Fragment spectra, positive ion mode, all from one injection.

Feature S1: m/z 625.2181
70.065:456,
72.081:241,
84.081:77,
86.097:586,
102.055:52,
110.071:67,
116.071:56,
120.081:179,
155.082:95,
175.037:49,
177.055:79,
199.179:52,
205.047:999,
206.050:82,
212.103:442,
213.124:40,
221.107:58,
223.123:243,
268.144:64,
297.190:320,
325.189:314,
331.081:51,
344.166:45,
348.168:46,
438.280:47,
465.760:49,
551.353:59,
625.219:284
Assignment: Low-mass fragments fit 155.082 C7H11N2O2+, 120.081 C8H10N+, 116.071 C5H10NO2+, 110.071 C5H8N3+, 102.055 C4H8NO2+, 86.097 C5H12N+, 84.081 C5H10N+, 72.081 C4H10N+, 70.065 C4H8N+. Often a marker: 120.081 (phenylalanine immonium), 86.097 (leucine or isoleucine immonium), 70.065 (proline immonium); isomers are possible. Observed at 166 s.

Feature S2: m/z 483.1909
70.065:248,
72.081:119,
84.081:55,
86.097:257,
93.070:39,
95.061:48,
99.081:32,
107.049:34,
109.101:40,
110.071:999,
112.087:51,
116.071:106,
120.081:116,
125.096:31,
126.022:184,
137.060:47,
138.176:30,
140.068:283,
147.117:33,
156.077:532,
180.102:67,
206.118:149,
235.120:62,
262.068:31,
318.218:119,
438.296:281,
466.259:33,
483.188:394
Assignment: Low-mass fragments fit 156.077 C6H10N3O2+, 120.081 C8H10N+, 116.071 C5H10NO2+, 112.087 C5H10N3+, 110.071 C5H8N3+, 86.097 C5H12N+, 84.081 C5H10N+, 72.081 C4H10N+, 70.065 C4H8N+. Often a marker: 110.071 (histidine immonium), 86.097 (leucine or isoleucine immonium), 70.065 (proline immonium); isomers are possible. Observed at 171 s.

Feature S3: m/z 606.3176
70.065:250 (C4H8N+),
72.081:194 (C4H10N+),
84.081:53 (C5H10N+),
86.097:297 (C5H12N+),
107.049:67 (C7H7O+),
116.071:72 (C5H10NO2+),
120.081:125 (C8H10N+),
123.044:76 (C7H7O2+),
149.060:76 (C9H9O2+),
165.055:54 (C9H9O3+),
177.054:70 (C10H9O3+),
201.055:66 (C12H9O3+),
206.118:999 (C12H16NO2+),
207.121:62,
220.133:160 (C13H18NO2+),
222.113:451 (C12H16NO3+),
230.095:56,
277.191:481 (C16H25N2O2+),
282.123:55 (C16H16N3O2+),
293.185:176 (C16H25N2O3+),
353.102:144 (C20H17O6+),
410.134:241 (C21H20N3O6+),
424.259:384 (C25H34N3O3+),
425.255:65 (C23H37O7+),
440.255:212 (C25H34N3O4+),
442.269:125 (C25H36N3O4+),
458.263:73 (C25H36N3O5+),
606.317:59 (C34H44N3O7+ (precursor))
Assignment: Ion formula probably C34H44N3O7+. (p = 0.62). Observed at 192 s.
Chance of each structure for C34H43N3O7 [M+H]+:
O=C(CCc1ccc(O)cc1)NCCCCN(CCCNC(=O)CCc1ccc(O)cc1)C(=O)CCc1ccc(O)c(O)c1 (in silico) (0.06)
O=C(CCc1ccc(O)c(O)c1)NCCCCN(CCCNC(=O)CCc1ccc(O)cc1)C(=O)CCc1ccc(O)cc1 (in silico) (0.04)
not listed (0.90)

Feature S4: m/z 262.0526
90.976:45,
189.037:33,
217.032:999 (C12H9O2S+ loss of CH3NO),
218.035:141,
245.027:121 (C13H9O3S+ loss of NH3)
Assignment: Ion formula probably C13H12NO3S+. (p = 0.55). Observed at 192 s.

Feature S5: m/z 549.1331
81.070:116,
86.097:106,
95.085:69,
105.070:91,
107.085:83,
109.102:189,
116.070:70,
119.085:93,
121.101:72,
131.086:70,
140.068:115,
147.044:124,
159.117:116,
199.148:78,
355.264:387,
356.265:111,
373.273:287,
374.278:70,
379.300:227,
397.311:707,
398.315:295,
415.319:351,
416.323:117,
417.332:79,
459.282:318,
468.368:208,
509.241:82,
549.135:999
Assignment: Low-mass fragments fit 159.117 C12H15+, 131.086 C10H11+, 121.101 C9H13+, 119.085 C9H11+, 116.070 C5H10NO2+, 109.102 C8H13+, 107.085 C8H11+, 105.070 C8H9+, 95.085 C7H11+, 86.097 C5H12N+, 81.070 C6H9+. Often a marker: 86.097 (leucine or isoleucine immonium); isomers are possible. Observed at 224 s.

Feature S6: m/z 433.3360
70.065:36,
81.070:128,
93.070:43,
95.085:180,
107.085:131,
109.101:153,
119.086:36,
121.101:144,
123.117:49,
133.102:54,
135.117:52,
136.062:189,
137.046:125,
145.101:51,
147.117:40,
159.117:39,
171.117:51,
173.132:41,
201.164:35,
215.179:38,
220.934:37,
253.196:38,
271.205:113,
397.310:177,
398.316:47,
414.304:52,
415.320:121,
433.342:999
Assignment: Low-mass fragments fit 173.132 C13H17+, 171.117 C13H15+, 159.117 C12H15+, 147.117 C11H15+, 145.101 C11H13+, 137.046 C5H5N4O+, 135.117 C10H15+, 133.102 C10H13+, 123.117 C9H15+, 121.101 C9H13+, 119.086 C9H11+, 109.101 C8H13+, 107.085 C8H11+, 95.085 C7H11+, 93.070 C7H9+, 81.070 C6H9+, 70.065 C4H8N+. Often a marker: 70.065 (proline immonium); isomers are possible. Observed at 268 s.

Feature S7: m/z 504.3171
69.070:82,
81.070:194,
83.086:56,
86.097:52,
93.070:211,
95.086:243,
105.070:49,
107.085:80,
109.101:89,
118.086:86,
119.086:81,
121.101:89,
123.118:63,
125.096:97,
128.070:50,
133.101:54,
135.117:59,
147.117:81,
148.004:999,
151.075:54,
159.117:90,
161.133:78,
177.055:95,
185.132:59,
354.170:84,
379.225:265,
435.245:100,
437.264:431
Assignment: Low-mass fragments fit 161.133 C12H17+, 159.117 C12H15+, 147.117 C11H15+, 135.117 C10H15+, 133.101 C10H13+, 121.101 C9H13+, 119.086 C9H11+, 118.086 C5H12NO2+, 109.101 C8H13+, 107.085 C8H11+, 95.086 C7H11+, 93.070 C7H9+, 86.097 C5H12N+, 83.086 C6H11+, 81.070 C6H9+, 69.070 C5H9+. Observed at 271 s.

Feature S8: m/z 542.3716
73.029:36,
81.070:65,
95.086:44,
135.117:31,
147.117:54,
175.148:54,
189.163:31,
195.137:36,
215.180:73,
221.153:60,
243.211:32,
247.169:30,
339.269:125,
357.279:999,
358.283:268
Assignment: Ion C29H52NO8+, likely [M+NH4]+ of C29H48O8; structure open. Much of the strong signal is not assigned to this ion. Observed at 274 s.

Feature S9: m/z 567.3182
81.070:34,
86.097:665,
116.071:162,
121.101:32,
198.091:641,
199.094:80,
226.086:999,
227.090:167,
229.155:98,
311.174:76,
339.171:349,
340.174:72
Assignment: Low-mass fragments fit 116.071 C5H10NO2+, 86.097 C5H12N+. Often a marker: 86.097 (leucine or isoleucine immonium); isomers are possible. Formula candidates: C31H43N4O6+ (score 0.11, explains 92%). Observed at 282 s.

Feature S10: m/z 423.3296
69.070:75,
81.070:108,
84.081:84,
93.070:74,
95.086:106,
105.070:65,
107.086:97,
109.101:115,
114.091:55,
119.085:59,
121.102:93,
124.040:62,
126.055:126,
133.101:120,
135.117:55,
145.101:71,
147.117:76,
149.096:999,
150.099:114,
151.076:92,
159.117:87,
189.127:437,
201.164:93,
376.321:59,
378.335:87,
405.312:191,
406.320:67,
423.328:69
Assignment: Ion formula probably C25H44NO4+. Class: Fatty Acyls. What was isolated is the M+1 isotope of that ion. (p = 0.88). Observed at 293 s.

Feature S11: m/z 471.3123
55.055:43 (C4H7+),
60.081:164,
67.055:53 (C5H7+),
69.070:100 (C5H9+),
81.070:114 (C6H9+),
83.086:65 (C6H11+),
85.029:999 (C4H5O2+),
86.032:64,
93.070:55 (C7H9+),
95.086:132 (C7H11+),
97.101:57 (C7H13+),
101.071:44,
107.085:71 (C8H11+),
109.101:106 (C8H13+),
119.086:49 (C9H11+),
121.101:121 (C9H13+),
133.101:55 (C10H13+),
135.117:102 (C10H15+),
144.102:53,
147.117:43 (C11H15+),
149.096:85 (C10H13O+),
159.117:48 (C12H15+),
161.133:72 (C12H17+),
413.237:62,
431.247:110,
449.257:147,
453.298:43 (C29H41O4+ loss of H2O),
471.308:282 (C29H43O5+ (precursor))
Assignment: Ion formula probably C29H43O5+. This scan alone may not settle the call. (p = 0.74). Observed at 295 s.

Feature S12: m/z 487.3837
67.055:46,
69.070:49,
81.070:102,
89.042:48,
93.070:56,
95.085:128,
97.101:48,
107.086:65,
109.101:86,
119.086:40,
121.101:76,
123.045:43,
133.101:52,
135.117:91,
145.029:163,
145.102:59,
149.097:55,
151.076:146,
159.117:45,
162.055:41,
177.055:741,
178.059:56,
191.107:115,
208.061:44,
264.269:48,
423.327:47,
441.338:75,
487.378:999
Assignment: Low-mass fragments fit 159.117 C12H15+, 149.097 C10H13O+, 145.102 C11H13+, 135.117 C10H15+, 133.101 C10H13+, 123.045 C7H7O2+, 121.101 C9H13+, 119.086 C9H11+, 109.101 C8H13+, 107.086 C8H11+, 97.101 C7H13+, 95.085 C7H11+, 93.070 C7H9+, 81.070 C6H9+, 69.070 C5H9+, 67.055 C5H7+. Observed at 309 s.

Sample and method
Species: Mus musculus
Instrument: Q Exactive
Run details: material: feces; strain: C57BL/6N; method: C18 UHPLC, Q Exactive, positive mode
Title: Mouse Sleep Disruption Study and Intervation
